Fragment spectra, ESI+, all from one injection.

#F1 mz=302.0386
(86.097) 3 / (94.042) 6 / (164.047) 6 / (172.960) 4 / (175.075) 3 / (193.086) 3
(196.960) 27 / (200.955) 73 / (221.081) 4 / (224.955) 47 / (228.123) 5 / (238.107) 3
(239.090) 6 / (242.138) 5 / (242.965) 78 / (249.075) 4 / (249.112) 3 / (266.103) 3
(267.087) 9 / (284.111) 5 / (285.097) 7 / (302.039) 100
Best ion formula, uncertain: C12H17BrNO3+. Confidence 0.88. Observed at 2.4 min.
Fragment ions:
- 86.097 C5H12N+
- 172.960 C6H6BrO+
- 175.075 C11H11O2+
- 196.960 C8H6BrO+
- 200.955 C7H6BrO2+
- 224.955 C9H6BrO2+ (loss of C3H11NO)
- 242.965 C9H8BrO3+ (loss of C3H9N)
- 302.039 C12H17BrNO3+ (precursor)

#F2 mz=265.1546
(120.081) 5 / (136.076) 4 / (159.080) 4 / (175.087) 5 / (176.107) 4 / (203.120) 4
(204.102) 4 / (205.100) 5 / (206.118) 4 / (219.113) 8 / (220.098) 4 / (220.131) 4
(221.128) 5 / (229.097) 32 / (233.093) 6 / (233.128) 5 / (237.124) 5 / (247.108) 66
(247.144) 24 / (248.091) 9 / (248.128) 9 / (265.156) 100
The ion is C14H21N2O3+. A better scan would help confirm this. Observed at 2.9 min.

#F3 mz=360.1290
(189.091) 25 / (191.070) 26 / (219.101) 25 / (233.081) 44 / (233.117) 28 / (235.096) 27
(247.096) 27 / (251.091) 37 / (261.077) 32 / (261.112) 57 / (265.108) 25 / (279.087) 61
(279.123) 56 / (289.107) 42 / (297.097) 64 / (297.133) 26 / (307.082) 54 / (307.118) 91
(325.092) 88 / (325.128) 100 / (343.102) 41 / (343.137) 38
Likely formula C15H18O9 ([M+NH4]+, ion C15H22NO9+). Confidence 0.98. Observed at 3.2 min.
Fragment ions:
- 189.091 C12H13O2+
- 191.070 C11H11O3+
- 219.101 C13H15O3+
- 233.081 C13H13O4+
- 235.096 C13H15O4+
- 247.096 C14H15O4+
- 261.077 C14H13O5+ (loss of CH9NO4)
- 265.108 C14H17O5+ (loss of CH5NO4)
- 279.087 C14H15O6+ (loss of CH7NO3)
- 297.097 C14H17O7+ (loss of CH5NO2)
- 307.082 C15H15O7+ (loss of 2 H2O + NH3)
- 325.092 C15H17O8+ (loss of H2O + NH3)

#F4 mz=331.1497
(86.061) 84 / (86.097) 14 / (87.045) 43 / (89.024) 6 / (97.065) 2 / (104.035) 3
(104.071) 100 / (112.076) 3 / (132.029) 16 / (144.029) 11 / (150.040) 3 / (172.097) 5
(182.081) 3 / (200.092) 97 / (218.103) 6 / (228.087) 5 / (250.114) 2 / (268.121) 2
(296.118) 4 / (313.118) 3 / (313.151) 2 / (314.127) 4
Likely formula C14H22N2O7 ([M+H]+, ion C14H23N2O7+). Class: Carboxylic acids and derivatives. Confidence 0.89. Observed at 3.6 min.
Fragment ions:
- 86.061 C4H8NO+
- 86.097 C5H12N+
- 87.045 C4H7O2+
- 89.024 C3H5O3+
- 104.071 C4H10NO2+
- 132.029 C4H6NO4+
- 144.029 C5H6NO4+
- 172.097 C8H14NO3+
- 200.092 C9H14NO4+
- 218.103 C9H16NO5+
- 228.087 C10H14NO5+
Chance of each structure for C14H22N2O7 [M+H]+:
- CC(C)CC(NC(=O)C1OC1C(=O)O)C(=O)NCCCC(=O)O (in silico): 0.10
- CCC(C)C(NC(=O)C1OC1C(=O)O)C(=O)NCCCC(=O)O (in silico): 0.05
- something else: 0.85

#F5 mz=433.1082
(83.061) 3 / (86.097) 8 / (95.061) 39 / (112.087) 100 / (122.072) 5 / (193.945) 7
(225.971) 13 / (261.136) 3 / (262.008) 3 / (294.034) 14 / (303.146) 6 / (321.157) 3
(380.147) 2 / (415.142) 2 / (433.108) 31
Low-mass fragments fit 112.087 C5H10N3+, 95.061 C5H7N2+, 86.097 C5H12N+. Formula: undetermined. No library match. Observed at 3.9 min.

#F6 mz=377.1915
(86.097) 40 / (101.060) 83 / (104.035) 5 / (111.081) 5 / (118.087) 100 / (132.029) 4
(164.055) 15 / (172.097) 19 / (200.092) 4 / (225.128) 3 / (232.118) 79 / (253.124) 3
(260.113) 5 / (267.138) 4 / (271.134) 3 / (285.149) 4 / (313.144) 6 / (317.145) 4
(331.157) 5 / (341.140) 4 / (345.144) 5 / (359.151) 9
Formula candidates: C16H29N2O8+, score 0.58. Top candidate: [M+H]+ of C16H28N2O8. Assuming C16H29N2O8+: main product ions: 260.113 C11H18NO6+, 232.118 C10H18NO5+, 172.097 C8H14NO3+, 164.055 C5H10NO5+, 132.029 C4H6NO4+, 118.087 C5H12NO2+, 111.081 C7H11O+, 104.035 C3H6NO3+, 101.060 C5H9O2+, 86.097 C5H12N+. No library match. Observed at 4.8 min.

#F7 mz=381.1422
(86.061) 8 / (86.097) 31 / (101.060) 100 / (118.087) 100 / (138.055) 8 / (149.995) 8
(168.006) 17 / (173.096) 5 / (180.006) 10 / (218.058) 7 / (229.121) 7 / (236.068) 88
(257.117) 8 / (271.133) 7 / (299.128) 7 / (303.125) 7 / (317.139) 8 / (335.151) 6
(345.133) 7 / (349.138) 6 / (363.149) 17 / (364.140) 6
Low-mass fragments fit 138.055 C7H8NO2+, 118.087 C5H12NO2+, 101.060 C5H9O2+, 86.097 C5H12N+, 86.061 C4H8NO+. Formula: undetermined. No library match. Observed at 4.9 min.

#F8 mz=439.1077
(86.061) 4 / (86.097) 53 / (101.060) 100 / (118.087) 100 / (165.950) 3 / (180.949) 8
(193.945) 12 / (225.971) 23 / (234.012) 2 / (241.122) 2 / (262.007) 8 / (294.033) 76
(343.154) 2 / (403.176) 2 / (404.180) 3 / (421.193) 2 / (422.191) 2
Low-mass fragments fit 118.087 C5H12NO2+, 101.060 C5H9O2+, 86.097 C5H12N+. Formula: undetermined. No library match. Observed at 6.3 min.

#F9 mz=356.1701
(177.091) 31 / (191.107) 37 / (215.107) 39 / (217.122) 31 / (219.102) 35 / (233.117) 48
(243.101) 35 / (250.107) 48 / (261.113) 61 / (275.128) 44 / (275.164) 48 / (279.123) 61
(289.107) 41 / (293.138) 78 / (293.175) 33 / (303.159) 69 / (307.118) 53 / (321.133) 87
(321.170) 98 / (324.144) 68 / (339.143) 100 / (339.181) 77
The ion is C17H26NO7+. Confidence 1.00. Observed at 6.6 min.
Fragment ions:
- 177.091 C11H13O2+
- 191.107 C12H15O2+
- 215.107 C14H15O2+
- 217.122 C14H17O2+
- 219.102 C13H15O3+
- 233.117 C14H17O3+
- 243.101 C15H15O3+
- 250.107 C13H16NO4+
- 261.113 C15H17O4+ (loss of C2H9NO3)
- 275.128 C16H19O4+ (loss of CH7NO3)
- 279.123 C15H19O5+ (loss of C2H7NO2)
- 289.107 C16H17O5+ (loss of CH9NO2)
- 293.138 C16H21O5+ (loss of CH5NO2)
- 307.118 C16H19O6+ (loss of CH7NO)
- 324.144 C16H22NO6+ (loss of CH4O)

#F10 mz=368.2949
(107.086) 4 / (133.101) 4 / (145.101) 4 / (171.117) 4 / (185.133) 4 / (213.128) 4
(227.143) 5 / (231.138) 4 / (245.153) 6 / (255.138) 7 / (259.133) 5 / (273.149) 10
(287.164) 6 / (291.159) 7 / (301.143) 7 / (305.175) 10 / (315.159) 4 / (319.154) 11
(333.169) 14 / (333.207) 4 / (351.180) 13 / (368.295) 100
Low-mass fragments fit 171.117 C13H15+, 133.101 C10H13+, 107.086 C8H11+. Formula: undetermined. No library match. Observed at 8.6 min.

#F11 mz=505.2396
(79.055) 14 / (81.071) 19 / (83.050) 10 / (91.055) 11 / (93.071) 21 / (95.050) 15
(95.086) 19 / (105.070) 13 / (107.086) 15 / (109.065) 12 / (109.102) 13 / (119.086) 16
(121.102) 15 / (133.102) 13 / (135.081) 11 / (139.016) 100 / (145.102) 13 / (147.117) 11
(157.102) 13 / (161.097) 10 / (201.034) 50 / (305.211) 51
Low-mass fragments fit 157.102 C12H13+, 147.117 C11H15+, 145.102 C11H13+, 135.081 C9H11O+, 133.102 C10H13+, 121.102 C9H13+, 119.086 C9H11+, 109.102 C8H13+, 109.065 C7H9O+, 107.086 C8H11+, 105.070 C8H9+, 95.050 C6H7O+, 91.055 C7H7+, 83.050 C5H7O+, 79.055 C6H7+. Formula candidates: C25H38NaO9+, score 0.12. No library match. Observed at 8.7 min.

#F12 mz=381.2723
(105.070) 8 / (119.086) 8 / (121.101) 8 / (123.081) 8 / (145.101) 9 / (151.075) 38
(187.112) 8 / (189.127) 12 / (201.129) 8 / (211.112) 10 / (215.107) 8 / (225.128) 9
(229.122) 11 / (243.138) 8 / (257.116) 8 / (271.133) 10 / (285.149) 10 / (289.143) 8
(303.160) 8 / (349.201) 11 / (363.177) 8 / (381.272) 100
Low-mass fragments fit 145.101 C11H13+, 123.081 C8H11O+, 121.101 C9H13+, 119.086 C9H11+, 105.070 C8H9+. Formula: undetermined. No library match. Observed at 9.0 min.

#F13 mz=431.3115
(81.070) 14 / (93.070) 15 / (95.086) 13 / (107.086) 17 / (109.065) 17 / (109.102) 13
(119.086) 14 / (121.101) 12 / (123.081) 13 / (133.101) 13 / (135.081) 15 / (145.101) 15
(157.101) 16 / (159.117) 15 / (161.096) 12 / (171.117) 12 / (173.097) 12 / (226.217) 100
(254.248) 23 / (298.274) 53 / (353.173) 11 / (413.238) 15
Likely formula C22H42N2O6 ([M+H]+, ion C22H43N2O6+). A better scan would help confirm this. Confidence 0.71. Observed at 9.4 min.
Fragment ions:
- 81.070 C6H9+
- 93.070 C7H9+
- 95.086 C7H11+
- 107.086 C8H11+
- 109.065 C7H9O+
- 109.102 C8H13+
- 119.086 C9H11+
- 121.101 C9H13+
- 123.081 C8H11O+
- 133.101 C10H13+
- 135.081 C9H11O+
- 145.101 C11H13+
- 157.101 C12H13+
- 159.117 C12H15+
- 161.096 C11H13O+
- 171.117 C13H15+
- 226.217 C14H28NO+
- 254.248 C16H32NO+
Chance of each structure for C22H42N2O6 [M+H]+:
- CCCCCCCCCCCC(=O)NCCN(CCOCCC(=O)O)CCC(=O)O: 0.14
- something else: 0.86

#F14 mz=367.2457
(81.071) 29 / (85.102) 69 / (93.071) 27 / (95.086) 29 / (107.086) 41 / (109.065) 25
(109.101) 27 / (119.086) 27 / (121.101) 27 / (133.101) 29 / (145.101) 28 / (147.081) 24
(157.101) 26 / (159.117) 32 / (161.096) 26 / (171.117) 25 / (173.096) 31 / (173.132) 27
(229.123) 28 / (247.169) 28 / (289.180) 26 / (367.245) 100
Likely formula C19H36O5 ([M+Na]+, ion C19H36NaO5+). Another ion of the same compound would help confirm this. Confidence 0.80. Observed at 9.6 min.
Fragment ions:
- 81.071 C6H9+
- 85.102 C6H13+
- 93.071 C7H9+
- 95.086 C7H11+
- 107.086 C8H11+
- 109.065 C7H9O+
- 109.101 C8H13+
- 119.086 C9H11+
- 121.101 C9H13+
- 133.101 C10H13+
- 145.101 C11H13+
- 147.081 C10H11O+
- 157.101 C12H13+
- 159.117 C12H15+
- 161.096 C11H13O+
- 171.117 C13H15+
- 173.132 C13H17+
- 367.245 C19H36NaO5+ (precursor)

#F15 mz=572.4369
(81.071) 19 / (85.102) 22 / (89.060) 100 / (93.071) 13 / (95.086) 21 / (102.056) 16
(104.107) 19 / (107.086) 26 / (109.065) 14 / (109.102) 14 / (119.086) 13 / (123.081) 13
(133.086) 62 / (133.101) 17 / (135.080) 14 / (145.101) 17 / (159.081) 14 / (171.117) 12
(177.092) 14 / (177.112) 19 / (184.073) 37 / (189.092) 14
Low-mass fragments fit 171.117 C13H15+, 159.081 C11H11O+, 145.101 C11H13+, 135.080 C9H11O+, 133.101 C10H13+, 133.086 C6H13O3+, 123.081 C8H11O+, 119.086 C9H11+, 109.102 C8H13+, 109.065 C7H9O+, 107.086 C8H11+, 104.107 C5H14NO+, 102.056 C4H8NO2+, 95.086 C7H11+, 93.071 C7H9+, 89.060 C4H9O2+, 85.102 C6H13+. Formula: undetermined. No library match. Observed at 10.3 min.

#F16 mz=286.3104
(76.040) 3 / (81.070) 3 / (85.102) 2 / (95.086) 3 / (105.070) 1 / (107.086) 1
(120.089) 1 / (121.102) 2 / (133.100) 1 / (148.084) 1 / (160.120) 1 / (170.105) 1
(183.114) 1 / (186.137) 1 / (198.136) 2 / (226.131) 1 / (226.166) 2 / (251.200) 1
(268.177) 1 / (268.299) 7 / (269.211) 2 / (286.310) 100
The ion is C18H40NO+. Observed at 10.4 min.

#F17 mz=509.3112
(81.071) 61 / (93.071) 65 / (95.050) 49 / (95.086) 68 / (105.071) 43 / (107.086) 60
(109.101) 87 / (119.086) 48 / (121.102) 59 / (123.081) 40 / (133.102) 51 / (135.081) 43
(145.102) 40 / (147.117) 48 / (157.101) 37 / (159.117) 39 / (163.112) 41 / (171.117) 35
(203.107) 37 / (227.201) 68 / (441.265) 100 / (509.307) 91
Likely formula C28H44O8 ([M+H]+, ion C28H45O8+). Confidence 0.82. Observed at 10.6 min.
Fragment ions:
- 81.071 C6H9+
- 93.071 C7H9+
- 95.050 C6H7O+
- 95.086 C7H11+
- 105.071 C8H9+
- 107.086 C8H11+
- 109.101 C8H13+
- 119.086 C9H11+
- 121.102 C9H13+
- 123.081 C8H11O+
- 133.102 C10H13+
- 135.081 C9H11O+
- 145.102 C11H13+
- 147.117 C11H15+
- 157.101 C12H13+
- 159.117 C12H15+
- 163.112 C11H15O+
- 171.117 C13H15+
- 203.107 C13H15O2+
- 227.201 C14H27O2+
- 441.265 C27H37O5+ (loss of CH8O3)
- 509.307 C28H45O8+ (precursor)

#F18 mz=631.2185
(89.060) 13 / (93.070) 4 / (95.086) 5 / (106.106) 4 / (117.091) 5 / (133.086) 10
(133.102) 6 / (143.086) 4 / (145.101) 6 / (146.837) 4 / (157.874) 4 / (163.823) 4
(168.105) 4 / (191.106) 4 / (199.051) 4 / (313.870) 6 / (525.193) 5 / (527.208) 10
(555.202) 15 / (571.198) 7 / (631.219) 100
Likely formula C36H30N4O7 ([M+H]+, ion C36H31N4O7+). Class: Tetrapyrroles and derivatives. A better scan would help confirm this. Confidence 0.89. Observed at 11.3 min.
Fragment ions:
- 93.070 C7H9+
- 95.086 C7H11+
- 117.091 C6H13O2+
- 133.102 C10H13+
- 143.086 C11H11+
- 145.101 C11H13+
- 191.106 C10H13N3O+•
- 199.051 C11H7N2O2+
- 571.198 C34H27N4O5+ (loss of C2H4O2)
- 631.219 C36H31N4O7+ (precursor)
Chance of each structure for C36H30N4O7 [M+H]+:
- C=CC1=C(C(=O)OC)c2cc3[nH]c(cc4nc(c5c6[nH]c(cc1n2)c(C)c6C(=O)C5C(=O)OC)C(C=CC(=O)O)=C4C)c(C)c3C=C: 0.19
- C=CC1=C(C(=O)OC)c2cc3[nH]c(cc4nc(c5c6[nH]c(cc1n2)c(C)c6C(=O)C5C(=O)O)C(C=CC(=O)OC)=C4C)c(C)c3C=C (in silico): 0.07
- C=CC1=C(C)C2=CC3=NC(=C4C5=NC(=C(C)C5=C(O)C4C(=O)OC)C=c4[nH]c(c(CC(=O)O)c4C=C)=CC1=N2)C(C=CC(=O)O)=C3C: 0.03
- something else: 0.71

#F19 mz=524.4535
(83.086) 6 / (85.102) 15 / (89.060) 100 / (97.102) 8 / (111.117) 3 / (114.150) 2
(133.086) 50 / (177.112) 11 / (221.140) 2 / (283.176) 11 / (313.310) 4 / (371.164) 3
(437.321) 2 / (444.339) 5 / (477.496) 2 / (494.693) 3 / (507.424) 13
Tentatively CCCCCCCCCCCCCCCCOCCOCCOCCOCCOCCOCCO or a related isomer (C28H58O7, [M+NH4]+). Class: Organooxygen compounds. Confidence 0.56. Observed at 11.8 min.
Fragment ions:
- 83.086 C6H11+
- 85.102 C6H13+
- 97.102 C7H13+
- 283.176 C12H27O7+
Chance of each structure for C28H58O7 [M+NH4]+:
- CCCCCCCCCCCCCCCCOCCOCCOCCOCCOCCOCCO: 0.56
- something else: 0.44

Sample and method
Source given for the study: environmental samples
Instrument: Q Exactive
Preparation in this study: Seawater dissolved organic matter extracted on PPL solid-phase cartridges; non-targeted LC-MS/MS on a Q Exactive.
Extract: PPL solid-phase extraction
Material: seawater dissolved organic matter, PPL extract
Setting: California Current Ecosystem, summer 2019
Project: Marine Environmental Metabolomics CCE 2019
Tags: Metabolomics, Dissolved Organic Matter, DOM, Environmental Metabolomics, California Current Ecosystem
